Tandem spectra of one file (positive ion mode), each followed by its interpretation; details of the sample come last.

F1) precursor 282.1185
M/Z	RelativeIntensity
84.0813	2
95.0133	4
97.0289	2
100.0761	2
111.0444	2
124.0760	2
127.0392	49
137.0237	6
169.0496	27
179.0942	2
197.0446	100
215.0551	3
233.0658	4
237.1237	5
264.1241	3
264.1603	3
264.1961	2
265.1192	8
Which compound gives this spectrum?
C10H20NO8+; most likely C10H16O8 as [M+NH4]+. No structure assigned. Estimated probability 0.87. It comes off at 158 s.
Assigned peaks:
  m/z 127.0392 C6H7O3+
  m/z 137.0237 C7H5O3+
  m/z 169.0496 C8H9O4+
  m/z 197.0446 C9H9O5+ (loss of CH11NO3)

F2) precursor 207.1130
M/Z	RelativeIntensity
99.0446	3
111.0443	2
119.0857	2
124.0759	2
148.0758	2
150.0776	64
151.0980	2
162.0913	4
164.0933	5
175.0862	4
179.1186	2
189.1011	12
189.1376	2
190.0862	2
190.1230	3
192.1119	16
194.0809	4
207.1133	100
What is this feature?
The ion is C11H15N2O2+. Possibly formed in the source. It comes off at 161 s.

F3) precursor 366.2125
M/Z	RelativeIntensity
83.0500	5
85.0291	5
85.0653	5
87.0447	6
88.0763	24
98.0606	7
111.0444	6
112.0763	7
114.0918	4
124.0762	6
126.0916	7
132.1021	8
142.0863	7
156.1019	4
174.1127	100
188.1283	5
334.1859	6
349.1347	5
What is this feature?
Tentatively COC1C(C)OC(OC2C(C)OC(O)C(O)C2N(C)C)C(OC)C1O or a related isomer (C16H31NO8, [M+H]+). Likely class: Organooxygen compounds. Estimated probability 0.51. It comes off at 167 s.
Assigned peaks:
  m/z 83.0500 C5H7O+
  m/z 85.0291 C4H5O2+
  m/z 85.0653 C5H9O+
  m/z 87.0447 C4H7O2+
  m/z 88.0763 C4H10NO+
  m/z 98.0606 C5H8NO+
  m/z 111.0444 C6H7O2+
  m/z 112.0763 C6H10NO+
  m/z 114.0918 C6H12NO+
  m/z 124.0762 C7H10NO+
  m/z 126.0916 C7H12NO+
  m/z 132.1021 C6H14NO2+
  m/z 142.0863 C7H12NO2+
  m/z 156.1019 C8H14NO2+
  m/z 174.1127 C8H16NO3+
  m/z 188.1283 C9H18NO3+

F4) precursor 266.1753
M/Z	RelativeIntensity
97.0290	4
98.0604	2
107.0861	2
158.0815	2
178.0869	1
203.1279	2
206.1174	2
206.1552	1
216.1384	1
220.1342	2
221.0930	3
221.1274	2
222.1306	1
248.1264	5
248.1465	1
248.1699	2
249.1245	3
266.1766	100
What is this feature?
Tentative composition C15H24NO3+. Estimated probability 0.88. It comes off at 167 s.
Assigned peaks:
  m/z 97.0290 C5H5O2+
  m/z 98.0604 C5H8NO+
  m/z 107.0861 C8H11+
  m/z 158.0815 C7H12NO3+
  m/z 178.0869 C10H12NO2+ (loss of C5H12O)
  m/z 206.1174 C12H16NO2+ (loss of C3H8O)
  m/z 206.1552 C13H20NO+ (loss of C2H4O2)
  m/z 216.1384 C14H18NO+ (loss of CH6O2)
  m/z 220.1342 C13H18NO2+ (loss of C2H6O)
  m/z 266.1766 C15H24NO3+ precursor

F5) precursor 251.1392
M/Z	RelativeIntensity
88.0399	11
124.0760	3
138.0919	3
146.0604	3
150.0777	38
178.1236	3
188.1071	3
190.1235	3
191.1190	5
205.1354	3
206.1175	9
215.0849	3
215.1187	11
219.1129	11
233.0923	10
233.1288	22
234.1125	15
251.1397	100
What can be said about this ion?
The ion is C13H19N2O3+. This scan alone may not settle the call. Estimated probability 0.97. It comes off at 169 s.
Assigned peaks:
  m/z 88.0399 C3H6NO2+
  m/z 124.0760 C7H10NO+
  m/z 138.0919 C8H12NO+
  m/z 146.0604 C9H8NO+
  m/z 178.1236 C11H16NO+ (loss of C2H3NO2)
  m/z 188.1071 C12H14NO+ (loss of CH5NO2)
  m/z 190.1235 C12H16NO+ (loss of CH3NO2)
  m/z 191.1190 C11H15N2O+ (loss of C2H4O2)
  m/z 206.1175 C12H16NO2+ (loss of CH3NO)
  m/z 215.1187 C13H15N2O+ (loss of 2 H2O)
  m/z 219.1129 C12H15N2O2+ (loss of CH4O)
  m/z 233.1288 C13H17N2O2+ (loss of H2O)
  m/z 234.1125 C13H16NO3+ (loss of NH3)
  m/z 251.1397 C13H19N2O3+ precursor

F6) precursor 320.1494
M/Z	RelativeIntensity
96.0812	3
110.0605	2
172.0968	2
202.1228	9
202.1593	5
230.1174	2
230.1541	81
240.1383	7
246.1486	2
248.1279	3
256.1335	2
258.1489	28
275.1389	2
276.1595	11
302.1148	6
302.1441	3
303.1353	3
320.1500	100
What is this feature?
C17H22NO5+; most likely C17H21NO5 as [M+H]+. No structure assigned. Estimated probability 0.88. It comes off at 170 s.
Assigned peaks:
  m/z 96.0812 C6H10N+
  m/z 202.1228 C13H16NO+
  m/z 202.1593 C14H20N+
  m/z 230.1541 C15H20NO+ (loss of C2H2O4)
  m/z 240.1383 C16H18NO+ (loss of CH4O4)
  m/z 258.1489 C16H20NO2+ (loss of CH2O3)
  m/z 276.1595 C16H22NO3+ (loss of CO2)
  m/z 320.1500 C17H22NO5+ precursor

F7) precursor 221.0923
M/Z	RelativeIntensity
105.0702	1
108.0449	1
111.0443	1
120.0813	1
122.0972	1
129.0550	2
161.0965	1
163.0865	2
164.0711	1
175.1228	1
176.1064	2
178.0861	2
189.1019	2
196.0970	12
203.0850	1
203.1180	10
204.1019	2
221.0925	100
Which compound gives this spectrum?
Tentative composition C11H13N2O3+. This spectrum alone may not be enough to confirm it. It comes off at 173 s.

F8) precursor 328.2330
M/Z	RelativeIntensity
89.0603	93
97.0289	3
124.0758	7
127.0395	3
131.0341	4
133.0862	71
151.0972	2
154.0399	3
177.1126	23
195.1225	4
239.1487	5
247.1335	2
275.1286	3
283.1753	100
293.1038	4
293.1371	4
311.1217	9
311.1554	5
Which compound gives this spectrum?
Tentatively CCOCCOCCOCCOCCOCCOCCO (C14H30O7, [M+NH4]+). Likely class: Organooxygen compounds. Estimated probability 0.61. It comes off at 174 s.
Structure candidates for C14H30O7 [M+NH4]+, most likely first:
  CCOCCOCCOCCOCCOCCOCCO: 61%
  none of these: 39%
Assigned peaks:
  m/z 89.0603 C4H9O2+
  m/z 131.0341 C5H7O4+
  m/z 177.1126 C8H17O4+
  m/z 283.1753 C12H27O7+ (loss of C2H7N)

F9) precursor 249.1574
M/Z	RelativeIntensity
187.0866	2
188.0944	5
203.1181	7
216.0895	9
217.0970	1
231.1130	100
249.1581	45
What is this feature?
The ion is C12H22N2NaO2+. Another ion of the same compound would help confirm this. Some main peaks are unassigned, so the spectrum may be mixed. It comes off at 174 s.

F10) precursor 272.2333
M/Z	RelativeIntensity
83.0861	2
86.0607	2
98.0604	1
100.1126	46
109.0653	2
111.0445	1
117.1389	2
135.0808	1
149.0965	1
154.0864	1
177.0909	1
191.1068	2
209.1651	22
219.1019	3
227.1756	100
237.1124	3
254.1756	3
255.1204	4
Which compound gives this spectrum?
Tentative composition C14H30N3O2+. This spectrum alone may not be enough to confirm it. Estimated probability 0.52. It comes off at 177 s.
Assigned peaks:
  m/z 100.1126 C6H14N+
  m/z 209.1651 C12H21N2O+ (loss of C2H9NO)
  m/z 227.1756 C12H23N2O2+ (loss of C2H7N)

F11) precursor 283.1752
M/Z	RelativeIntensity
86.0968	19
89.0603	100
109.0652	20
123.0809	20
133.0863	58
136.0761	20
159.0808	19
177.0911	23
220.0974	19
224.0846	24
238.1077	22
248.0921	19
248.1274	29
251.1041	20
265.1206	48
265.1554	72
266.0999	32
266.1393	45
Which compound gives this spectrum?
Low-mass fragments fit 136.0761 C8H10NO+, 89.0603 C4H9O2+, 86.0968 C5H12N+. It comes off at 177 s.

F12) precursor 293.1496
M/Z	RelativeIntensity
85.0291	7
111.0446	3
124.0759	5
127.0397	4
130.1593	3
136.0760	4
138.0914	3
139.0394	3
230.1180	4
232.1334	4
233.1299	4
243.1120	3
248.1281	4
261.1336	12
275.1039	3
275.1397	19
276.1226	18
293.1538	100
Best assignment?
Neutral losses: H2O to 275.1397, CH3NO to 248.1281, C2H4O2 to 233.1299. Low-mass fragments fit 139.0394 C7H7O3+, 138.0914 C8H12NO+, 136.0760 C8H10NO+, 127.0397 C6H7O3+, 124.0759 C7H10NO+, 111.0446 C6H7O2+, 85.0291 C4H5O2+. It comes off at 179 s.

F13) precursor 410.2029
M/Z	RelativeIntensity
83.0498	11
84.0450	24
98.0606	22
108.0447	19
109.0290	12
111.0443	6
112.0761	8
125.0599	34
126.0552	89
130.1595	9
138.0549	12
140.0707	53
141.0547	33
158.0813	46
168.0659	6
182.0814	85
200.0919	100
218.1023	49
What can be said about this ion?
Formula candidates: C17H32NO10+, score 0.63. If C17H32NO10+: assigned ions: 218.1023 C9H16NO5+, 200.0919 C9H14NO4+, 182.0814 C9H12NO3+, 168.0659 C8H10NO3+, 158.0813 C7H12NO3+, 141.0547 C7H9O3+, 125.0599 C7H9O2+, 111.0443 C6H7O2+, 109.0290 C6H5O2+, 83.0498 C5H7O+. It comes off at 180 s.

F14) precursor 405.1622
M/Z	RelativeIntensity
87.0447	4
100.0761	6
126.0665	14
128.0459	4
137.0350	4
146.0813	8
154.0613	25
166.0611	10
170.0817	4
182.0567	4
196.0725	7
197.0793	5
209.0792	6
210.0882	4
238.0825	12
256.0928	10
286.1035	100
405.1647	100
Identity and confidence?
Low-mass fragments fit 154.0613 C6H8N3O2+, 146.0813 C6H12NO3+, 126.0665 C5H8N3O+, 100.0761 C5H10NO+. Formula candidates: C15H25N4O9+, score 0.30. It comes off at 181 s.

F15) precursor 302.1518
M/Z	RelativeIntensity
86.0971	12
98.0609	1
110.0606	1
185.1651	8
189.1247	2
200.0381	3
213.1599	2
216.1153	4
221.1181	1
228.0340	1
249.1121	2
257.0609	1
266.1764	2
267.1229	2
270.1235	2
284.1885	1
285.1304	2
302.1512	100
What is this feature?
Neutral losses: HCl to 266.1764. Low-mass fragments fit 110.0606 C6H8NO+, 98.0609 C5H8NO+, 86.0971 C5H12N+. It comes off at 182 s.

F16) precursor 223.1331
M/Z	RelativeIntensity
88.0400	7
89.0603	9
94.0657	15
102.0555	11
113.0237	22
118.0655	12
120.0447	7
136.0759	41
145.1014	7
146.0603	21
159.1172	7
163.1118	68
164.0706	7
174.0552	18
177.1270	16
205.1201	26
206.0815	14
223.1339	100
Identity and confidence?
The ion is C13H19O3+. It comes off at 186 s.

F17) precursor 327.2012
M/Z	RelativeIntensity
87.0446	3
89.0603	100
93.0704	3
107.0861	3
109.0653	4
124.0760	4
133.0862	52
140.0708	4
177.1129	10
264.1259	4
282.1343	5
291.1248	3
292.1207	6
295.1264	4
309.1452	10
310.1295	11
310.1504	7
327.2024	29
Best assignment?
Tentatively heptaethylene glycol, OCCOCCOCCOCCOCCOCCOCCO or a related isomer (C14H30O8, [M+H]+). Estimated probability 0.66. It comes off at 192 s.
Structure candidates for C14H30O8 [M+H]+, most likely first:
  heptaethylene glycol, OCCOCCOCCOCCOCCOCCOCCO: 13%
  none of these: 87%
Assigned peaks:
  m/z 89.0603 C4H9O2+
  m/z 177.1129 C8H17O4+
  m/z 327.2024 C14H31O8+ precursor

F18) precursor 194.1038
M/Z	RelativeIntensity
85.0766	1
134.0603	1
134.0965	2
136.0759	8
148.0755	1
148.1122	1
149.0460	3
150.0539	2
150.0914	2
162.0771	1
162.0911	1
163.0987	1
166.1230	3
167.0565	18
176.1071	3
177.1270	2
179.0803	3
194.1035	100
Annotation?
Tentative composition C8H12N5O+. It comes off at 196 s.

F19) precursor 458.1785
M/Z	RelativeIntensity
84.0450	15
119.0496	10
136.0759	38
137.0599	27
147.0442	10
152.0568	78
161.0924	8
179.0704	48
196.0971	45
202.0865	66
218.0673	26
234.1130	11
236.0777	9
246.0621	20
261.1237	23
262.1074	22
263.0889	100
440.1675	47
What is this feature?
C20H24N7O6+; most likely C20H23N7O6 as [M+H]+. No structure assigned. Likely class: Carboxylic acids and derivatives. Estimated probability 0.90. It comes off at 198 s.
Assigned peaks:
  m/z 84.0450 C4H6NO+
  m/z 119.0496 C8H7O+
  m/z 136.0759 C8H10NO+
  m/z 137.0599 C8H9O2+
  m/z 147.0442 C9H7O2+
  m/z 161.0924 C6H13N2O3+
  m/z 179.0704 C10H11O3+
  m/z 196.0971 C10H14NO3+
  m/z 202.0865 C12H12NO2+
  m/z 234.1130 C13H16NO3+
  m/z 236.0777 C9H10N5O3+
  m/z 246.0621 C10H8N5O3+
  m/z 261.1237 C14H17N2O3+
  m/z 262.1074 C14H16NO4+
  m/z 263.0889 C10H11N6O3+

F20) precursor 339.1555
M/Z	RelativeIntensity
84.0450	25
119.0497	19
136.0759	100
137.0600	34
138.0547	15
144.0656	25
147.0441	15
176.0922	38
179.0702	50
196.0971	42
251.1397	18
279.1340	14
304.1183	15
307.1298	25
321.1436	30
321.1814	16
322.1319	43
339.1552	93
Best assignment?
Tentatively COC(=O)C(N)CCC(=O)NC(Cc1ccc(O)cc1)C(=O)OC or a related isomer (C16H22N2O6, [M+H]+). Likely class: Carboxylic acids and derivatives. Estimated probability 0.52. It comes off at 200 s.
Structure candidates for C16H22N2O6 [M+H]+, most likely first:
  COC(=O)C(N)CCC(=O)NC(Cc1ccc(O)cc1)C(=O)OC: 27%
  none of these: 73%
Assigned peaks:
  m/z 84.0450 C4H6NO+
  m/z 119.0497 C8H7O+
  m/z 136.0759 C8H10NO+
  m/z 137.0600 C8H9O2+
  m/z 138.0547 C7H8NO2+
  m/z 144.0656 C6H10NO3+
  m/z 147.0441 C9H7O2+
  m/z 176.0922 C7H14NO4+
  m/z 179.0702 C10H11O3+
  m/z 196.0971 C10H14NO3+
  m/z 251.1397 C13H19N2O3+ (loss of C3H4O3)
  m/z 279.1340 C14H19N2O4+ (loss of C2H4O2)
  m/z 304.1183 C16H18NO5+ (loss of H2O + NH3)
  m/z 307.1298 C15H19N2O5+ (loss of CH4O)
  m/z 339.1552 C16H23N2O6+ precursor

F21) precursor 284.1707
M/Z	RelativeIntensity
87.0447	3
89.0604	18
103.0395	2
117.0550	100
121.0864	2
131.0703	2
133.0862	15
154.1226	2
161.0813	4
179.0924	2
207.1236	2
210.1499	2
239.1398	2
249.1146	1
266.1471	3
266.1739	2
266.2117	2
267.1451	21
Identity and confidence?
Tentatively COC(=O)COCCOCCOCCOCCO (C11H22O7, [M+NH4]+). Likely class: Carboxylic acids and derivatives. Estimated probability 0.69. It comes off at 202 s.
Structure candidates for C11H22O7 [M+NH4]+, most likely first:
  COC(=O)COCCOCCOCCOCCO: 69%
  none of these: 31%
Assigned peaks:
  m/z 89.0604 C4H9O2+
  m/z 117.0550 C5H9O3+
  m/z 267.1451 C11H23O7+ (loss of NH3)

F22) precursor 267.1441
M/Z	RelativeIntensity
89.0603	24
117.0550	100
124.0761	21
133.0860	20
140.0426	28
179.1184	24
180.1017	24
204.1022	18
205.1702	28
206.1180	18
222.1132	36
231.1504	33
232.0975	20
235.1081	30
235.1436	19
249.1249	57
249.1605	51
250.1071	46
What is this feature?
C11H23O7+; most likely C11H22O7 as [M+H]+. No structure assigned. It comes off at 202 s.

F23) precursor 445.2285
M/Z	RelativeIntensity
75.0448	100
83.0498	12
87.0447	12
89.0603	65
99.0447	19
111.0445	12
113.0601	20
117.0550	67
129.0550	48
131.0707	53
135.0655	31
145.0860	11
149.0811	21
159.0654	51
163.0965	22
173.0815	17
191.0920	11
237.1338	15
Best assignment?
C18H37O12+; most likely C18H36O12 as [M+H]+. No structure assigned. Estimated probability 0.79. It comes off at 208 s.
Assigned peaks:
  m/z 75.0448 C3H7O2+
  m/z 83.0498 C5H7O+
  m/z 87.0447 C4H7O2+
  m/z 89.0603 C4H9O2+
  m/z 99.0447 C5H7O2+
  m/z 111.0445 C6H7O2+
  m/z 113.0601 C6H9O2+
  m/z 117.0550 C5H9O3+
  m/z 129.0550 C6H9O3+
  m/z 131.0707 C6H11O3+
  m/z 135.0655 C5H11O4+
  m/z 149.0811 C6H13O4+
  m/z 159.0654 C7H11O4+
  m/z 163.0965 C7H15O4+
  m/z 173.0815 C8H13O4+
  m/z 191.0920 C8H15O5+
  m/z 237.1338 C10H21O6+

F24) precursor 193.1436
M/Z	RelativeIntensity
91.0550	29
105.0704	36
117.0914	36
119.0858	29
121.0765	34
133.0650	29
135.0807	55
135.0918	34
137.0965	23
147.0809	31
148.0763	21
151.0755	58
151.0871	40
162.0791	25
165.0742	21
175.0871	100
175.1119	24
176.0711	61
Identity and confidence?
The ion is C9H21O4+. This scan alone may not settle the call. It comes off at 209 s.

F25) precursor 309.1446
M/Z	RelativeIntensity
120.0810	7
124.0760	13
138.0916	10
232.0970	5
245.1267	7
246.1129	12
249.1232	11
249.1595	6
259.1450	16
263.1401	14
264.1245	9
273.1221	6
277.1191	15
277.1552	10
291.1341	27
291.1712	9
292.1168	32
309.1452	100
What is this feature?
The ion is C15H21N2O5+. Estimated probability 0.99. It comes off at 210 s.
Assigned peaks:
  m/z 120.0810 C8H10N+
  m/z 124.0760 C7H10NO+
  m/z 138.0916 C8H12NO+
  m/z 232.0970 C13H14NO3+ (loss of C2H7NO2)
  m/z 246.1129 C14H16NO3+ (loss of CH5NO2)
  m/z 263.1401 C14H19N2O3+ (loss of CH2O2)
  m/z 264.1245 C14H18NO4+ (loss of CH3NO)
  m/z 277.1191 C14H17N2O4+ (loss of CH4O)
  m/z 291.1341 C15H19N2O4+ (loss of H2O)
  m/z 309.1452 C15H21N2O5+ precursor

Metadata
Source given for the study: environmental samples
MS platform: Q Exactive
Study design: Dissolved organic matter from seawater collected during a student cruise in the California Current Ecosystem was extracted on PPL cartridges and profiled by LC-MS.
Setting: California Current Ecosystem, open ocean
Extract: solid-phase extraction, PPL cartridge
Material: seawater dissolved organic matter
Project: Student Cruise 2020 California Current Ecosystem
